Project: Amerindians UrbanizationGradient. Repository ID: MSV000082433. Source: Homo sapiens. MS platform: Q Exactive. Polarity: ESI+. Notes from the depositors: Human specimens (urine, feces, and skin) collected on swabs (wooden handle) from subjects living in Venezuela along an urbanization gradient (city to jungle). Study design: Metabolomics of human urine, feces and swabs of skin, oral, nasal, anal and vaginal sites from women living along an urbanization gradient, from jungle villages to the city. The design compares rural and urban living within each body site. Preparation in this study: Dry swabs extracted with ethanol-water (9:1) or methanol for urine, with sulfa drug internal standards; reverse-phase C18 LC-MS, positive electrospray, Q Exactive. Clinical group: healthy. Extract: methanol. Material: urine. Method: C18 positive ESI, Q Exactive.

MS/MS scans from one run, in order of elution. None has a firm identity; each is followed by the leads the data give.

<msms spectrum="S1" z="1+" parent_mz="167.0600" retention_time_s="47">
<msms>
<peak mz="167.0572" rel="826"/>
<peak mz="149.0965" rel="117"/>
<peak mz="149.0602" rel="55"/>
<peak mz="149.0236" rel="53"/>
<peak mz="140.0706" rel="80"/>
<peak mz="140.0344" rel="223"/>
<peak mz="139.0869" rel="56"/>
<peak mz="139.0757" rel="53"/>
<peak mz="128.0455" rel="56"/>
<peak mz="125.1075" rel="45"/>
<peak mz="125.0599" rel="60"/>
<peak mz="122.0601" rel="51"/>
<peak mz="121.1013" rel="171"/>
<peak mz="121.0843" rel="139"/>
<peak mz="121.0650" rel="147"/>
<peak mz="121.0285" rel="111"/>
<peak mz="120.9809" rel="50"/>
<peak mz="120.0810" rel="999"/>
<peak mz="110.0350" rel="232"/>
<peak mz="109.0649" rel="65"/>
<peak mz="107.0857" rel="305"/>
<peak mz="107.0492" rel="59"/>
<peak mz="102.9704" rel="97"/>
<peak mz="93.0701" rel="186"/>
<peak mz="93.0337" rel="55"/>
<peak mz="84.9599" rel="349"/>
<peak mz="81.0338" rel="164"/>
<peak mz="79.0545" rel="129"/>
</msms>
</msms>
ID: Unassigned.

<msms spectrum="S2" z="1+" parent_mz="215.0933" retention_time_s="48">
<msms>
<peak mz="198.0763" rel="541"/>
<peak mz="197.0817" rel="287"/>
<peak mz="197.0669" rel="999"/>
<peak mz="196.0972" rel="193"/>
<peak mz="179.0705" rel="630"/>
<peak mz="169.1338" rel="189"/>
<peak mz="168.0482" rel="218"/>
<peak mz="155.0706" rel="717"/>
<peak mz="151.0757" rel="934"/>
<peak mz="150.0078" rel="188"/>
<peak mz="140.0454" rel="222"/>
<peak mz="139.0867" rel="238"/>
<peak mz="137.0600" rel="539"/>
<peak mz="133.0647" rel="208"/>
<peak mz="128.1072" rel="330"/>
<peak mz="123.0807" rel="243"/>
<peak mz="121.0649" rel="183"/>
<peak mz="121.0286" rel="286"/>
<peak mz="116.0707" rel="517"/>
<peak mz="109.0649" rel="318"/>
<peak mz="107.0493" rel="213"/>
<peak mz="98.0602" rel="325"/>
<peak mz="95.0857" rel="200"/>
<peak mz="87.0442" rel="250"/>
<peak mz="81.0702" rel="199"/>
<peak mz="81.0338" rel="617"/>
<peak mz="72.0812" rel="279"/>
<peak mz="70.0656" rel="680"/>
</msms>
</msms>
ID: Mass differences fit H2O to 197.0817. Small ions: 155.0706 C8H11O3+, 139.0867 C7H11N2O+, 128.1072 C7H14NO+, 123.0807 C8H11O+, 121.0649 C8H9O+, 109.0649 C7H9O+, 107.0493 C7H7O+, 98.0602 C5H8NO+, 95.0857 C7H11+, 87.0442 C4H7O2+, 81.0702 C6H9+, 81.0338 C5H5O+, 72.0812 C4H10N+, 70.0656 C4H8N+. Commonly read as 70.0656 (proline immonium), though other structures fit.

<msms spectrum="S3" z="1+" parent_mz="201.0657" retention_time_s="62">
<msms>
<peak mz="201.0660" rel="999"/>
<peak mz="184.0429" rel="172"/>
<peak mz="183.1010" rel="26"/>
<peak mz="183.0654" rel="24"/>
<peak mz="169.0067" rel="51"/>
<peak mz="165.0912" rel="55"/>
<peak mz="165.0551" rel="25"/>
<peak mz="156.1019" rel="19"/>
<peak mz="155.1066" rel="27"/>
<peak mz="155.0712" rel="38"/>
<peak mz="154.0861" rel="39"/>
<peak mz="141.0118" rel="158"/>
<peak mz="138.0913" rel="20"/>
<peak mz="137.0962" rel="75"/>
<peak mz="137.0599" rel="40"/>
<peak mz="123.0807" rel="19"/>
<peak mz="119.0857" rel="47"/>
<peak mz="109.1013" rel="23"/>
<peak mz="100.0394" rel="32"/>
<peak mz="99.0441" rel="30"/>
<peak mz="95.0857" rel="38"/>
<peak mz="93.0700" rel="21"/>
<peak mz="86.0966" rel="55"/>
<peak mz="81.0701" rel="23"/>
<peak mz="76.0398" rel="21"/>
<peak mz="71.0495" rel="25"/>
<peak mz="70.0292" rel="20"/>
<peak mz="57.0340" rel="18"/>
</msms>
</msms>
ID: Small ions: 155.0712 C8H11O3+, 123.0807 C8H11O+, 109.1013 C8H13+, 95.0857 C7H11+, 93.0700 C7H9+, 81.0701 C6H9+, 76.0398 C2H6NO2+, 71.0495 C4H7O+, 70.0292 C3H4NO+, 57.0340 C3H5O+.

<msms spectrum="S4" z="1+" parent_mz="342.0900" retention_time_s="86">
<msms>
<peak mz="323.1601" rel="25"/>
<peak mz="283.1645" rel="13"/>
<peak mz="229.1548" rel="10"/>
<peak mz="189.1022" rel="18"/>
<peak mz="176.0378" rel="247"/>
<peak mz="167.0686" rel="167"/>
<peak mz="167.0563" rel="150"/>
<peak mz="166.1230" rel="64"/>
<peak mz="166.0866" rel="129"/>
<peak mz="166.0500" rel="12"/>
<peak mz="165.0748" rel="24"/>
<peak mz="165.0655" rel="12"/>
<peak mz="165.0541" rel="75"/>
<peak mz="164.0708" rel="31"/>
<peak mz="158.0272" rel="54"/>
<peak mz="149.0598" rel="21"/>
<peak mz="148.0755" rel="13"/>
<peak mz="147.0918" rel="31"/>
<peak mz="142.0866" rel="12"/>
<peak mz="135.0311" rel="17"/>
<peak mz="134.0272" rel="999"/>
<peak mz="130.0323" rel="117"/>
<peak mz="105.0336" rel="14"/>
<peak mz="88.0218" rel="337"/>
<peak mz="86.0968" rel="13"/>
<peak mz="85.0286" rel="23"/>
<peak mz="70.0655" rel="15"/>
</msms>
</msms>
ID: Ranked ion formulas (unconfirmed): C17H16N3O3S+ (88% of fragment height).

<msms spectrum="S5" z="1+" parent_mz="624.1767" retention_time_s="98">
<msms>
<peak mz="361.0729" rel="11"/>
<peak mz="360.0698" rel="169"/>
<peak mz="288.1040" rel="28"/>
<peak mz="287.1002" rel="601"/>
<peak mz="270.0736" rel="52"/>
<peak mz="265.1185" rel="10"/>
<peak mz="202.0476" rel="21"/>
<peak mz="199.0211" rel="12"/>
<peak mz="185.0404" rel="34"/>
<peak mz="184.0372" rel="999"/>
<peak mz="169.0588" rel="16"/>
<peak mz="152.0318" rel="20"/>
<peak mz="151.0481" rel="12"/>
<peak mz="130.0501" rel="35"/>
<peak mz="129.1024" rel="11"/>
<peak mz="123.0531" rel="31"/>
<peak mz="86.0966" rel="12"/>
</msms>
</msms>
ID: Ranked ion formulas (unconfirmed): C37H26N3O7+ (93% of fragment height).

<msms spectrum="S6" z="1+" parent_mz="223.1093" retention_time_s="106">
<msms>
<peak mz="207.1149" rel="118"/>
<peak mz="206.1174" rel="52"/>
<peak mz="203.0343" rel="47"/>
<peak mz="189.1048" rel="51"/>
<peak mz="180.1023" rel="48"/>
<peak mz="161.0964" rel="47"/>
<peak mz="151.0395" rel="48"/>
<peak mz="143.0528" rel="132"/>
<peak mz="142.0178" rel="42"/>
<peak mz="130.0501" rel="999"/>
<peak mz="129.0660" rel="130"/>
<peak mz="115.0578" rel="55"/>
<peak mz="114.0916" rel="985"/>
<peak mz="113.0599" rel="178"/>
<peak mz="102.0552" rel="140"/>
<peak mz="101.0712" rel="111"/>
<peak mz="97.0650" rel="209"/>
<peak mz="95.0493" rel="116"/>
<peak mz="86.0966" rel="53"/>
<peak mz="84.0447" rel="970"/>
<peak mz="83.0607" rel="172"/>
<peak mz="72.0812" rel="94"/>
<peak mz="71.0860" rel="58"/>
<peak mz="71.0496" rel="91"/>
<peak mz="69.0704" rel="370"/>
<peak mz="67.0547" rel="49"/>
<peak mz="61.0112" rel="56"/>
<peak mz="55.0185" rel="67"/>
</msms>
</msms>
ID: Small ions: 130.0501 C5H8NO3+, 129.0660 C5H9N2O2+, 114.0916 C6H12NO+, 113.0599 C6H9O2+, 102.0552 C4H8NO2+, 101.0712 C4H9N2O+, 97.0650 C6H9O+, 95.0493 C6H7O+, 86.0966 C5H12N+, 84.0447 C4H6NO+, 83.0607 C4H7N2+, 72.0812 C4H10N+, 71.0860 C5H11+, 71.0496 C4H7O+, 69.0704 C5H9+, 55.0185 C3H3O+. Commonly read as 84.0447 (glutamate or glutamine fragment), though other structures fit.

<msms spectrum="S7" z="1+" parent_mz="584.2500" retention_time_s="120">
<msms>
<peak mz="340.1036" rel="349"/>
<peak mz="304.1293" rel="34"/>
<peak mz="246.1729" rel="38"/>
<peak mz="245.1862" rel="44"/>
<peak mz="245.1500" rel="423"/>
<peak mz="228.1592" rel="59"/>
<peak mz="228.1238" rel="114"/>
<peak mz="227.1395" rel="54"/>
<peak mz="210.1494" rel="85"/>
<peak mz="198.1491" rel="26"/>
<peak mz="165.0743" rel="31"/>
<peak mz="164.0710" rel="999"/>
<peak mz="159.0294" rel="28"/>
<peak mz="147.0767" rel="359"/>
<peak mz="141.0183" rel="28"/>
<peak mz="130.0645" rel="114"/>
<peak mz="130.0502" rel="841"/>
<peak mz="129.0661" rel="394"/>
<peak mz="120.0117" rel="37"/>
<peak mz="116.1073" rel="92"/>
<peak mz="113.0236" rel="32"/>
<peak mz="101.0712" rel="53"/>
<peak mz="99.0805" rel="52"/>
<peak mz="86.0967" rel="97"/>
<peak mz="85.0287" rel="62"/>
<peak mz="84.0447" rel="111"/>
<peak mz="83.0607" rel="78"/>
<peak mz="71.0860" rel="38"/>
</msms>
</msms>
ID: Small ions: 147.0767 C5H11N2O3+, 130.0502 C5H8NO3+, 129.0661 C5H9N2O2+, 116.1073 C6H14NO+, 101.0712 C4H9N2O+, 99.0805 C6H11O+, 86.0967 C5H12N+, 85.0287 C4H5O2+, 84.0447 C4H6NO+, 83.0607 C4H7N2+.

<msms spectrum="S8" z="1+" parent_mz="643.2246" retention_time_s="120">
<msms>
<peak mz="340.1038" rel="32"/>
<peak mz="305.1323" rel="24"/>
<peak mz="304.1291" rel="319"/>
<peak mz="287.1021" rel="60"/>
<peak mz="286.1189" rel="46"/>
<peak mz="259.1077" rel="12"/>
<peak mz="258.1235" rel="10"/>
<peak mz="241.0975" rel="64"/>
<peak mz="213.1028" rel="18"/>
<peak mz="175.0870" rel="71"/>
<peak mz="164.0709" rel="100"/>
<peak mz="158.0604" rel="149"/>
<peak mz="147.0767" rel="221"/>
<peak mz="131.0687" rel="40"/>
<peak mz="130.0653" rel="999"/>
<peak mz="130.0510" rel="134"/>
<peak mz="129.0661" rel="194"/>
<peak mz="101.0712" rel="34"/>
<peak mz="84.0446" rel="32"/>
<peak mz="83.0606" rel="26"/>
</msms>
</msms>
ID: Small ions: 147.0767 C5H11N2O3+, 130.0653 C9H8N+, 129.0661 C5H9N2O2+. Commonly read as 130.0653 (indole methylene), though other structures fit.

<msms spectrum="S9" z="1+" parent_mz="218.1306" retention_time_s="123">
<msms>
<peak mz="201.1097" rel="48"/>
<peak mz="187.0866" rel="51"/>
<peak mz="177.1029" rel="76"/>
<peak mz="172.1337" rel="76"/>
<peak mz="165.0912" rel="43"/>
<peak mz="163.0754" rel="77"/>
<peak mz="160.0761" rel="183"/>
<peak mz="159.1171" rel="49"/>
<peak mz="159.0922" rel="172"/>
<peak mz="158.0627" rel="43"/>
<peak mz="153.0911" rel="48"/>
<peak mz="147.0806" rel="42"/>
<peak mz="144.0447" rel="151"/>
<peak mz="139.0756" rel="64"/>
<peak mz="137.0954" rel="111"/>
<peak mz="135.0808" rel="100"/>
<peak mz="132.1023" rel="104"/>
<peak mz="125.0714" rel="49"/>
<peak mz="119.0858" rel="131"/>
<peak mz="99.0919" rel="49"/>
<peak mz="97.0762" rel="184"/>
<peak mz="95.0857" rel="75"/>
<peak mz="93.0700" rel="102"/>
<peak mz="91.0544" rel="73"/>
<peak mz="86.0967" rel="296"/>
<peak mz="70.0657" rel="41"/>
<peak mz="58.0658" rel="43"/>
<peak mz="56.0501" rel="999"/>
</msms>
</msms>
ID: Small ions: 159.0922 C10H11N2+, 135.0808 C9H11O+, 119.0858 C9H11+, 97.0762 C5H9N2+, 95.0857 C7H11+, 93.0700 C7H9+, 91.0544 C7H7+, 86.0967 C5H12N+, 56.0501 C3H6N+. Commonly read as 159.0922 (tryptophan immonium), 86.0967 (leucine or isoleucine immonium), though other structures fit.

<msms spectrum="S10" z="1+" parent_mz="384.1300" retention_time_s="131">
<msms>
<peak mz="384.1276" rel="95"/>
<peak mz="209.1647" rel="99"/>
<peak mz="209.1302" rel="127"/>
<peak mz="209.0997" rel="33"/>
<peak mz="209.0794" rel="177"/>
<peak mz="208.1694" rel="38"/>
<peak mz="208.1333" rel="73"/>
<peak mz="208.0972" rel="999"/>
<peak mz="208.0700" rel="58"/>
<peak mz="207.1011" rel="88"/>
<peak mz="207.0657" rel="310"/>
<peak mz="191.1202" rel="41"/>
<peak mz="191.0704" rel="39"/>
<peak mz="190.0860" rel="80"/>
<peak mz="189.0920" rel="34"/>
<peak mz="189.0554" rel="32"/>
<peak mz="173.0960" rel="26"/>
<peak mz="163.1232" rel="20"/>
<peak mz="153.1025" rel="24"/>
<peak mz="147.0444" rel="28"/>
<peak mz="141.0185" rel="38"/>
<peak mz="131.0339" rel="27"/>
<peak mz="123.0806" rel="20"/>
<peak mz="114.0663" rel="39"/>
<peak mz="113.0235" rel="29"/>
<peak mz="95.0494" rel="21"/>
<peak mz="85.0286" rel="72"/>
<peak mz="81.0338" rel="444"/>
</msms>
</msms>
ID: Ion formula probably C17H22NO9+. Confidence 0.71.
Fragment ions: 384.1276: C17H22NO9+ precursor | 208.1333: C12H18NO2+ | 208.0972: C11H14NO3+ | 207.1011: C12H15O3+ | 207.0657: C11H11O4+ | 190.0860: C11H12NO2+ | 85.0286: C4H5O2+ | 81.0338: C5H5O+

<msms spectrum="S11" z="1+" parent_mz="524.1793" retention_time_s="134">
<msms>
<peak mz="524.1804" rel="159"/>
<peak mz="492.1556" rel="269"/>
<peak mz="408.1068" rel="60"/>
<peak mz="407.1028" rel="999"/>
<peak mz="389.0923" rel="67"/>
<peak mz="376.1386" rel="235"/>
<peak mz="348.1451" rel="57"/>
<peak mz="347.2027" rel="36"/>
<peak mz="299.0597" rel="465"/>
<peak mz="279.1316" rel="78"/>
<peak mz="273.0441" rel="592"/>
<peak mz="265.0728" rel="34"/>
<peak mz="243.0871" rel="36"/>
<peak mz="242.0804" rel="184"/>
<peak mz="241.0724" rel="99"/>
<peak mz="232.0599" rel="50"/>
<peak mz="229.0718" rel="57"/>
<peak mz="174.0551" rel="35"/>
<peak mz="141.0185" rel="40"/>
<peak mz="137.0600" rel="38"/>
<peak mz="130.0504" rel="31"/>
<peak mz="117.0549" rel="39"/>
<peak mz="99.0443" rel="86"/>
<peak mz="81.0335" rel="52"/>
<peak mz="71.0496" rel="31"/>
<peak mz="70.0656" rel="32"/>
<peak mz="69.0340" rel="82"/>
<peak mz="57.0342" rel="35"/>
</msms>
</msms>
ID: Small ions: 99.0443 C5H7O2+, 81.0335 C5H5O+, 69.0340 C4H5O+.

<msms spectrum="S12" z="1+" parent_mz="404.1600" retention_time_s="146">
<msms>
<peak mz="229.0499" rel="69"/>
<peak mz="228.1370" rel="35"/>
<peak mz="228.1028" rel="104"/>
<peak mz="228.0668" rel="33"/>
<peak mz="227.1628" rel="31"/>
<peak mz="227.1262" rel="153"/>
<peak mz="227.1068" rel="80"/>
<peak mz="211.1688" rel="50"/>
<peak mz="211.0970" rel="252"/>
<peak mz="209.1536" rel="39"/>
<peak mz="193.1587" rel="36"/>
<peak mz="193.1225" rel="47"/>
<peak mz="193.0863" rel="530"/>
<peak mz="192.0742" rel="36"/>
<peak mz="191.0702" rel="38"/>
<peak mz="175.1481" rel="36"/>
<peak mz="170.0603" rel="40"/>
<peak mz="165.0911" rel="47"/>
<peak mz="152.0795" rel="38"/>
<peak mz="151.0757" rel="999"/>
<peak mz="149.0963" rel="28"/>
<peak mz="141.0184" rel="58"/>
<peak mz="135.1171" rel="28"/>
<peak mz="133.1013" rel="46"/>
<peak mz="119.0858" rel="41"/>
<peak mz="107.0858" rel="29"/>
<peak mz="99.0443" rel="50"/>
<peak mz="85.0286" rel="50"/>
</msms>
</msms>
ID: Small ions: 85.0286 C4H5O2+. Ranked ion formulas (unconfirmed): C23H22N3O4+ (100% of fragment height).

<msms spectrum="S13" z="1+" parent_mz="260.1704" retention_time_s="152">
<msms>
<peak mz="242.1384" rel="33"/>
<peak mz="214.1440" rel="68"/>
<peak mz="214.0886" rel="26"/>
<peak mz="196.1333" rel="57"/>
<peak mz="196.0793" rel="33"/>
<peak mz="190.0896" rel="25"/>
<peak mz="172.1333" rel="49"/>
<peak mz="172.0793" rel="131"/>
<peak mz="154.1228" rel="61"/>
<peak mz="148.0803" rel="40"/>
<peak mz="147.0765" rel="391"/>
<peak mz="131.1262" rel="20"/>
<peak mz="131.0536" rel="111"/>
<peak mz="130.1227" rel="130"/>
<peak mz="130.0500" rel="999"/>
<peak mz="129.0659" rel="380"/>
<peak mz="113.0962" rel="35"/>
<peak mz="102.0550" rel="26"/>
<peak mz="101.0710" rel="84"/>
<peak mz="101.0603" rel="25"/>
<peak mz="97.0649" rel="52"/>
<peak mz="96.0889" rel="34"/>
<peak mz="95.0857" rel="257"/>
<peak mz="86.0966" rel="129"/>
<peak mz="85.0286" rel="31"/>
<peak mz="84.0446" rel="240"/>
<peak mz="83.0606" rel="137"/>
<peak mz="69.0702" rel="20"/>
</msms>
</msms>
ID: Ion formula probably C12H23N2O4+. What was isolated is the M+1 isotope of that ion. Confidence 0.72.

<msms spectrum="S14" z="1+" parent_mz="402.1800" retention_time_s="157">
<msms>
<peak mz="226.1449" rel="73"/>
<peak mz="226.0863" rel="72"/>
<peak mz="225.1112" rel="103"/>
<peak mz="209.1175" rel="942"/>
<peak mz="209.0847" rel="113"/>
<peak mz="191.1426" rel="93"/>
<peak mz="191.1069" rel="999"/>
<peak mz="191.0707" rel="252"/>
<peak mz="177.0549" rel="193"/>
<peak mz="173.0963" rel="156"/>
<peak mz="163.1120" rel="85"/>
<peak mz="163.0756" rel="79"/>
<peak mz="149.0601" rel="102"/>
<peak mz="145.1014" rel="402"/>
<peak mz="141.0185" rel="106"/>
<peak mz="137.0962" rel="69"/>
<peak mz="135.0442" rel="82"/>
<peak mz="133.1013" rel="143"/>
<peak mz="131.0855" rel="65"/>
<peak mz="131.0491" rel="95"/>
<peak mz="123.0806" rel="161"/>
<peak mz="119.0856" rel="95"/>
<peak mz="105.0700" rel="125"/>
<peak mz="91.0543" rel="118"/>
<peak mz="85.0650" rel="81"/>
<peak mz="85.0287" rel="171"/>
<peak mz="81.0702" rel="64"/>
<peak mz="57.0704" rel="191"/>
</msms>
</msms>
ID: Small ions: 163.1120 C11H15O+, 145.1014 C11H13+, 133.1013 C10H13+, 131.0855 C10H11+, 123.0806 C8H11O+, 119.0856 C9H11+, 105.0700 C8H9+, 91.0543 C7H7+, 85.0650 C5H9O+, 85.0287 C4H5O2+, 81.0702 C6H9+, 57.0704 C4H9+. Ranked ion formulas (unconfirmed): C15H32NO9S+ (96% of fragment height).

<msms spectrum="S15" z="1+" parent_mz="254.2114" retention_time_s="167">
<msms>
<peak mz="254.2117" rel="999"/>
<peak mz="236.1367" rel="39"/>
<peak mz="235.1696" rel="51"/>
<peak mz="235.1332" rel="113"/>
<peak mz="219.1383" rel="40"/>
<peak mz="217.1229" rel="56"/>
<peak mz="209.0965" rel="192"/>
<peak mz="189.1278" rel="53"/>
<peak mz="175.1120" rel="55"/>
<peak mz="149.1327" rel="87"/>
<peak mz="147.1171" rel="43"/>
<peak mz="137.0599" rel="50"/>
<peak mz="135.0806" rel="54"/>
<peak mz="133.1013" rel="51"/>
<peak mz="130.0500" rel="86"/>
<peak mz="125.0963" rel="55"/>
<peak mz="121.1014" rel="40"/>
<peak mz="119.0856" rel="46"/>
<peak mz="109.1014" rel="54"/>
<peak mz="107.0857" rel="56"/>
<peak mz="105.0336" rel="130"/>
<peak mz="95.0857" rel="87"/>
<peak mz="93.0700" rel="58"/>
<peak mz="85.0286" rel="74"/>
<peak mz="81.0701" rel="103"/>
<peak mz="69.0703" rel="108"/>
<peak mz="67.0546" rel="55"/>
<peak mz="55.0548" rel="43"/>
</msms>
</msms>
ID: Ion formula probably C15H28NO2+. This ion alone may not settle the call. Confidence 0.82.
Fragment ions: 254.2117: C15H28NO2+ precursor | 149.1327: C11H17+ | 137.0599: C8H9O2+ | 135.0806: C9H11O+ | 133.1013: C10H13+ | 125.0963: C8H13O+ | 121.1014: C9H13+ | 119.0856: C9H11+ | 109.1014: C8H13+ | 107.0857: C8H11+ | 105.0336: C7H5O+ | 95.0857: C7H11+ | 93.0700: C7H9+ | 85.0286: C4H5O2+ | 81.0701: C6H9+ | 69.0703: C5H9+ | 67.0546: C5H7+ | 55.0548: C4H7+
